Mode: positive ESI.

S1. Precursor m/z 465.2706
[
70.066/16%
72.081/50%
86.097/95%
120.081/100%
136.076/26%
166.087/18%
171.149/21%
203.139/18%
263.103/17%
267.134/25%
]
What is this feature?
Tentative composition C23H37N4O6+. Retention 2.0 min.
Peaks:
  m/z 70.066 C4H8N+
  m/z 72.081 C4H10N+
  m/z 86.097 C5H12N+
  m/z 120.081 C8H10N+
  m/z 136.076 C8H10NO+
  m/z 166.087 C9H12NO2+
  m/z 171.149 C9H19N2O+
  m/z 203.139 C9H19N2O3+
  m/z 263.103 C13H15N2O4+
  m/z 267.134 C13H19N2O4+

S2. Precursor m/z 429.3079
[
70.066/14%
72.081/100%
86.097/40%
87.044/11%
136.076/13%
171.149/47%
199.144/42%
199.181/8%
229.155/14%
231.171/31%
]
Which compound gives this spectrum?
Likely formula C21H40N4O5 ([M+H]+, ion C21H41N4O5+). Likely class: Polypeptides. This scan alone may not settle the call. Retention 2.1 min.
Peaks:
  m/z 70.066 C4H8N+
  m/z 72.081 C4H10N+
  m/z 86.097 C5H12N+
  m/z 87.044 C4H7O2+
  m/z 136.076 C8H10NO+
  m/z 171.149 C9H19N2O+
  m/z 199.144 C10H19N2O2+
  m/z 199.181 C11H23N2O+
  m/z 229.155 C11H21N2O3+
  m/z 231.171 C11H23N2O3+

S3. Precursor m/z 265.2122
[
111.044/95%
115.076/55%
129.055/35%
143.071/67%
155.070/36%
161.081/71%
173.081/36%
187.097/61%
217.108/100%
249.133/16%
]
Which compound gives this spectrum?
No annotation. Retention 2.2 min.

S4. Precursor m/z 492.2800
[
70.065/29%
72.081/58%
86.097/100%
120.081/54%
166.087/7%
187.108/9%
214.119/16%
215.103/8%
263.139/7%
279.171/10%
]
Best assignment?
Likely formula C24H37N5O6 ([M+H]+, ion C24H38N5O6+). Likely class: Polypeptides. This scan alone may not settle the call. Retention 2.3 min.
Chance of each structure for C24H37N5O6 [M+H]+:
  0.10 CCC(C)C(NC(=O)C(N)CC(N)=O)C(=O)NC(Cc1ccccc1)C(=O)NC(C(=O)O)C(C)C (in silico)
  0.04 CCC(C)C(N)C(=O)NC(CC(N)=O)C(=O)NC(Cc1ccccc1)C(=O)NC(C(=O)O)C(C)C (in silico)
  0.86 not listed
Peaks:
  m/z 70.065 C4H8N+
  m/z 72.081 C4H10N+
  m/z 86.097 C5H12N+
  m/z 120.081 C8H10N+
  m/z 166.087 C9H12NO2+
  m/z 187.108 C8H15N2O3+
  m/z 214.119 C9H16N3O3+
  m/z 215.103 C9H15N2O4+
  m/z 263.139 C14H19N2O3+
  m/z 279.171 C15H23N2O3+

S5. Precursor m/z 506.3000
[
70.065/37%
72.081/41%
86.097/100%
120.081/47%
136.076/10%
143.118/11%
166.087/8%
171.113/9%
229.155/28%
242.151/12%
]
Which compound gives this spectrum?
Tentative composition C25H40N5O6+. Retention 2.3 min.
Peaks:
  m/z 70.065 C4H8N+
  m/z 72.081 C4H10N+
  m/z 86.097 C5H12N+
  m/z 120.081 C8H10N+
  m/z 136.076 C8H10NO+
  m/z 143.118 C7H15N2O+
  m/z 166.087 C9H12NO2+
  m/z 171.113 C8H15N2O2+
  m/z 229.155 C11H21N2O3+
  m/z 242.151 C11H20N3O3+

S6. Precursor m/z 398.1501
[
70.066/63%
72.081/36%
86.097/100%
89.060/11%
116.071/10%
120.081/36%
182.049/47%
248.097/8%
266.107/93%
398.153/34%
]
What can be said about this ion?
Tentative composition C16H24N5O5S+. Retention 2.3 min.
Chance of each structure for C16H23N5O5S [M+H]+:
  0.16 2-Methylthioribosyl-trans-zeatin, CSc1nc(NCC=C(C)CO)c2ncn(C3OC(CO)C(O)C3O)c2n1
  0.05 CSc1nc(NC(O)C=C(C)C)c2ncn(C3OC(CO)C(O)C3O)c2n1
  0.79 not listed
Peaks:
  m/z 70.066 C4H8N+
  m/z 72.081 C4H10N+
  m/z 86.097 C5H12N+
  m/z 89.060 C4H9O2+
  m/z 116.071 C5H10NO2+
  m/z 120.081 C8H10N+
  m/z 248.097 C11H14N5S+
  m/z 266.107 C11H16N5OS+
  m/z 398.153 precursor

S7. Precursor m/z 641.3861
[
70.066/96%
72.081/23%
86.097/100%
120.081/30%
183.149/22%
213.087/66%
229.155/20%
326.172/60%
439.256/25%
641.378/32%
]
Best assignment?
Tentative composition C30H53N6O9+. Retention 2.4 min.
Chance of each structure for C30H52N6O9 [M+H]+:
  0.06 CCC(C)C(N)C(=O)NC(CCC(=O)O)C(=O)NC(CC(C)C)C(=O)N1CCCC1C(=O)NC(CC(C)C)C(=O)NCC(=O)O
  0.04 CCC(C)C(NC(=O)C1CCCN1C(=O)C(CC(=O)O)NC(=O)C(CC(C)C)NC(=O)C(N)CC(C)C)C(=O)NC(C)C(=O)O (in silico)
  0.03 CCC(C)C(NC(=O)C1CCCN1C(=O)C(CC(C)C)NC(=O)C(N)CC(C)C)C(=O)NC(CC(=O)O)C(=O)NC(C)C(=O)O (in silico)
  0.87 not listed
Peaks:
  m/z 70.066 C4H8N+
  m/z 72.081 C4H10N+
  m/z 86.097 C5H12N+
  m/z 120.081 C8H10N+
  m/z 183.149 C10H19N2O+
  m/z 213.087 C9H13N2O4+
  m/z 229.155 C11H21N2O3+
  m/z 326.172 C15H24N3O5+
  m/z 439.256 C21H35N4O6+

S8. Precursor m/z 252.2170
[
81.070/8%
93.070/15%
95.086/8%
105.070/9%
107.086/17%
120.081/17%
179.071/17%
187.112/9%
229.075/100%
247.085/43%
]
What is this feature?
Not annotated. Retention 2.4 min.

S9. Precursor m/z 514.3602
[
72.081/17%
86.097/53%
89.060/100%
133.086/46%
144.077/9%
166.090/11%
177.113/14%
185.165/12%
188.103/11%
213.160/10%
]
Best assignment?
Likely formula C25H47N5O6 ([M+H]+, ion C25H48N5O6+). This scan alone may not settle the call. Retention 2.5 min.
Peaks:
  m/z 72.081 C4H10N+
  m/z 86.097 C5H12N+
  m/z 144.077 C5H10N3O2+
  m/z 185.165 C10H21N2O+
  m/z 188.103 C7H14N3O3+
  m/z 213.160 C11H21N2O2+

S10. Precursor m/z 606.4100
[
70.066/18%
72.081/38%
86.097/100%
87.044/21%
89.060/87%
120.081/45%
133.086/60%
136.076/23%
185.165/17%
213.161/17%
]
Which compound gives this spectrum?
Tentative composition C27H60NO13+. Retention 2.5 min.
Peaks:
  m/z 87.044 C4H7O2+
  m/z 89.060 C4H9O2+
  m/z 133.086 C6H13O3+

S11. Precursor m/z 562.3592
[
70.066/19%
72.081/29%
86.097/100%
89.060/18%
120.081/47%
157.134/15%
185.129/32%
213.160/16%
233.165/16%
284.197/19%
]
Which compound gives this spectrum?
Likely formula C29H47N5O6 ([M+H]+, ion C29H48N5O6+). Retention 2.6 min.
Peaks:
  m/z 70.066 C4H8N+
  m/z 72.081 C4H10N+
  m/z 86.097 C5H12N+
  m/z 120.081 C8H10N+
  m/z 157.134 C8H17N2O+
  m/z 185.129 C9H17N2O2+
  m/z 213.160 C11H21N2O2+
  m/z 233.165 C14H21N2O+
  m/z 284.197 C14H26N3O3+

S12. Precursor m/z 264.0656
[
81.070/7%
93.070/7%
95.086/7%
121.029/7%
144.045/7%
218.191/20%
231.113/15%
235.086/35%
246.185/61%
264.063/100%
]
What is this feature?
Small ions: 93.070 C7H9+, 81.070 C6H9+. Retention 2.8 min.

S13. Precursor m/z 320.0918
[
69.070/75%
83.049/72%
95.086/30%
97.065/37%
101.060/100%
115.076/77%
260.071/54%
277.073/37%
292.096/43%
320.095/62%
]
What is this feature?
Precursor loses C2H4O2 to 260.071. Tentative formulas, best first: C19H14NO4+ (84% of fragment height). Assuming C19H14NO4+: main product ions: 292.096 C18H14NO3+, 260.071 C17H10NO2+, 83.049 C5H7O+. Retention 2.8 min.

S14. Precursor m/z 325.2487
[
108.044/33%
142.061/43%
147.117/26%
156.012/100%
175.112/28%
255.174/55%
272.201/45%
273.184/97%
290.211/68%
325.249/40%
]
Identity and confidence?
Precursor loses H2O + NH3 to 290.211. Small ions: 147.117 C11H15+. Retention 2.9 min.

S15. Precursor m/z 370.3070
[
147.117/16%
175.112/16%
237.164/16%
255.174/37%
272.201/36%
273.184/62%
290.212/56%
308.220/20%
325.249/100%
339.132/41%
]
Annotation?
Precursor loses C2H7N to 325.249. Small ions: 147.117 C11H15+. Retention 2.9 min.

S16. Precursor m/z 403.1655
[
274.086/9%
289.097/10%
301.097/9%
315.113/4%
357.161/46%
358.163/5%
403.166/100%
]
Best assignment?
Tentative composition C24H23N2O4+. Retention 2.9 min.
Peaks:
  m/z 274.086 C18H12NO2+
  m/z 289.097 C18H13N2O2+
  m/z 301.097 C19H13N2O2+
  m/z 315.113 C20H15N2O2+ loss of C4H8O2
  m/z 357.161 C23H21N2O2+ loss of CH2O2
  m/z 403.166 precursor

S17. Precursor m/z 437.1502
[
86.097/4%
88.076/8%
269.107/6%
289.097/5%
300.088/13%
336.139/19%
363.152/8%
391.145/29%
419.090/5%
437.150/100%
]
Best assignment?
Likely formula C27H20N2O4 ([M+H]+, ion C27H21N2O4+). Retention 3.0 min.
Peaks:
  m/z 269.107 C19H13N2+
  m/z 289.097 C18H13N2O2+
  m/z 300.088 C19H12N2O2+•
  m/z 336.139 C24H18NO+
  m/z 363.152 C25H19N2O+ loss of C2H2O3
  m/z 391.145 C26H19N2O2+ loss of CH2O2
  m/z 437.150 precursor

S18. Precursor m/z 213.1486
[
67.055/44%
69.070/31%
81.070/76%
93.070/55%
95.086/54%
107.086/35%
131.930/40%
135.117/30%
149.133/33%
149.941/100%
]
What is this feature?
Ion formula C12H21O3+; adduct and structure open. Retention 3.1 min.
Peaks:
  m/z 67.055 C5H7+
  m/z 69.070 C5H9+
  m/z 81.070 C6H9+
  m/z 93.070 C7H9+
  m/z 95.086 C7H11+
  m/z 107.086 C8H11+
  m/z 135.117 C10H15+ loss of C2H6O3
  m/z 149.133 C11H17+ loss of CH2O2 + H2O

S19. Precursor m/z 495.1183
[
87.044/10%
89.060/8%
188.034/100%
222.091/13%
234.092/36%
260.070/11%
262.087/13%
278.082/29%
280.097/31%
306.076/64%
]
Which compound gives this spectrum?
Small ions: 89.060 C4H9O2+, 87.044 C4H7O2+. Tentative formulas, best first: C28H19N2O7+ (90% of fragment height). Retention 3.1 min.

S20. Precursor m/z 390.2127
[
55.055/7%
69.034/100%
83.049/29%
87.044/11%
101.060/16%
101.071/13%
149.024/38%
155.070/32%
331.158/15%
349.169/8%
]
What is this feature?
Tentative composition C18H32NO8+. Retention 3.3 min.
Peaks:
  m/z 55.055 C4H7+
  m/z 69.034 C4H5O+
  m/z 83.049 C5H7O+
  m/z 87.044 C4H7O2+
  m/z 101.060 C5H9O2+
  m/z 149.024 C8H5O3+
  m/z 155.070 C8H11O3+

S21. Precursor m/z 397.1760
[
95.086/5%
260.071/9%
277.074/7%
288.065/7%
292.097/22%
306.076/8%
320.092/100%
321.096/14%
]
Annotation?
Tentative composition C22H25N2O5+. Retention 3.3 min.
Peaks:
  m/z 95.086 C7H11+
  m/z 292.097 C18H14NO3+
  m/z 320.092 C19H14NO4+ loss of C3H11NO

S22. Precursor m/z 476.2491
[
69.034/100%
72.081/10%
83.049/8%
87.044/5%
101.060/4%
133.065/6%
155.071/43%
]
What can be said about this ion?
Likely formula C22H34O10 ([M+NH4]+, ion C22H38NO10+). Retention 3.6 min.
Peaks:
  m/z 69.034 C4H5O+
  m/z 83.049 C5H7O+
  m/z 87.044 C4H7O2+
  m/z 101.060 C5H9O2+
  m/z 133.065 C9H9O+
  m/z 155.071 C8H11O3+

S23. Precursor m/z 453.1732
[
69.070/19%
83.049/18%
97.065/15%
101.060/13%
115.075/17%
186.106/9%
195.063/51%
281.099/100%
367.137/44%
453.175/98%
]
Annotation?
Small ions: 83.049 C5H7O+, 69.070 C5H9+. Retention 3.6 min.

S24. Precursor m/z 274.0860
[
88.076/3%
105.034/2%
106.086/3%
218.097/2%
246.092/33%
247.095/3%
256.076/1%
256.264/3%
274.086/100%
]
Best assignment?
Likely formula C18H11NO2 ([M+H]+, ion C18H12NO2+). Retention 3.6 min.
Chance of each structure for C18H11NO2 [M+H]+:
  0.12 2-(1H-indol-3-yl)naphthalene-1,4-dione, O=C1C=C(c2c[nH]c3ccccc23)C(=O)c2ccccc21
  0.06 1-phenyl-9H-carbazole-3,4-dione, O=C1C=C(c2ccccc2)c2[nH]c3ccccc3c2C1=O
  0.05 Quinoline Yellow SS, O=C1c2ccccc2C(=O)C1c1ccc2ccccc2n1
  0.05 O=C1C=C(c2ccccc2)C(=O)c2c1[nH]c1ccccc21 (in silico)
  0.72 not listed
Peaks:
  m/z 105.034 C7H5O+
  m/z 218.097 C16H12N+ loss of C2O2
  m/z 246.092 C17H12NO+ loss of CO
  m/z 256.076 C18H10NO+ loss of H2O
  m/z 274.086 precursor

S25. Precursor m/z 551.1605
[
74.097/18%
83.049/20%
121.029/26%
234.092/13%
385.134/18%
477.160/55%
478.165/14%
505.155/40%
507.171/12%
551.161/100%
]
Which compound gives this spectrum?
Precursor loses CO2 to 507.171, CH2O2 to 505.155, C2H2O3 to 477.160. Small ions: 83.049 C5H7O+, 74.097 C4H12N+. Retention 3.6 min.

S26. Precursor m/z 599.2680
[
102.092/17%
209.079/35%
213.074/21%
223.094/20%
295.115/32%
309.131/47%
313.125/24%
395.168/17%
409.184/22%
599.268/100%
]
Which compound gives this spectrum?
Likely formula C27H44O13 ([M+Na]+, ion C27H44NaO13+). Retention 3.7 min.
Peaks:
  m/z 209.079 C9H14NaO4+
  m/z 213.074 C8H14NaO5+
  m/z 223.094 C10H16NaO4+
  m/z 295.115 C13H20NaO6+
  m/z 309.131 C14H22NaO6+
  m/z 313.125 C13H22NaO7+
  m/z 409.184 C19H30NaO8+
  m/z 599.268 precursor

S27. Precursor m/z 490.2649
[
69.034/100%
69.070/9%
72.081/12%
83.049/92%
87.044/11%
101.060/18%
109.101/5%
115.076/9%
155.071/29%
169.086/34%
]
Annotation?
Likely formula C23H36O10 ([M+NH4]+, ion C23H40NO10+). Retention 3.8 min.
Peaks:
  m/z 69.034 C4H5O+
  m/z 69.070 C5H9+
  m/z 83.049 C5H7O+
  m/z 87.044 C4H7O2+
  m/z 101.060 C5H9O2+
  m/z 109.101 C8H13+
  m/z 115.076 C6H11O2+
  m/z 155.071 C8H11O3+
  m/z 169.086 C9H13O3+

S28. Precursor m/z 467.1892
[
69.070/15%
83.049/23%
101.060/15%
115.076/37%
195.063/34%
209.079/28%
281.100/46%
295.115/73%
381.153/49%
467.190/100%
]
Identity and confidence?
Likely formula C21H32O10 ([M+Na]+, ion C21H32NaO10+). Retention 3.8 min.
Chance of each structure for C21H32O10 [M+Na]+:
  0.19 CC1CCC(=O)OC(C)CC(=O)OC(C)CC(=O)OC(C)CC(=O)OC(C)CC(=O)O1 (in silico)
  0.81 not listed
Peaks:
  m/z 69.070 C5H9+
  m/z 83.049 C5H7O+
  m/z 101.060 C5H9O2+
  m/z 115.076 C6H11O2+
  m/z 195.063 C8H12NaO4+
  m/z 209.079 C9H14NaO4+
  m/z 281.100 C12H18NaO6+
  m/z 295.115 C13H20NaO6+
  m/z 467.190 precursor

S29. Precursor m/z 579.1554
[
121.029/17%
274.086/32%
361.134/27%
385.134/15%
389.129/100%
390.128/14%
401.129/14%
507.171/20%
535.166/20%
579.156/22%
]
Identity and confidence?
Tentative composition C36H23N2O6+. Retention 3.8 min.
Peaks:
  m/z 121.029 C7H5O2+
  m/z 274.086 C18H12NO2+
  m/z 361.134 C25H17N2O+
  m/z 385.134 C27H17N2O+
  m/z 389.129 C26H17N2O2+
  m/z 390.128 C30H16N+
  m/z 401.129 C27H17N2O2+
  m/z 507.171 C34H23N2O3+ loss of C2O3
  m/z 535.166 C35H23N2O4+ loss of CO2
  m/z 579.156 precursor

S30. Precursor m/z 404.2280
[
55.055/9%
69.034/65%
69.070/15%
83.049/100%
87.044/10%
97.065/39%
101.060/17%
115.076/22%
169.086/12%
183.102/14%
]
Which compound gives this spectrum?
Likely formula C19H30O8 ([M+NH4]+, ion C19H34NO8+). Retention 3.8 min.
Peaks:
  m/z 55.055 C4H7+
  m/z 69.034 C4H5O+
  m/z 69.070 C5H9+
  m/z 83.049 C5H7O+
  m/z 87.044 C4H7O2+
  m/z 97.065 C6H9O+
  m/z 101.060 C5H9O2+
  m/z 115.076 C6H11O2+
  m/z 169.086 C9H13O3+
  m/z 183.102 C10H15O3+

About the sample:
Source given for the study: environmental samples
MS platform: Q Exactive
Study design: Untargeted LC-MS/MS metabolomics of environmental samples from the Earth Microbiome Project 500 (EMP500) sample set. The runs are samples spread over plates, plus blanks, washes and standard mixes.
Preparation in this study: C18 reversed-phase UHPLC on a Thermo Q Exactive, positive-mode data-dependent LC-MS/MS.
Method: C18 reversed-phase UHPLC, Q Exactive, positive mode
Dataset: EMP 500 Metabolomics
Keywords: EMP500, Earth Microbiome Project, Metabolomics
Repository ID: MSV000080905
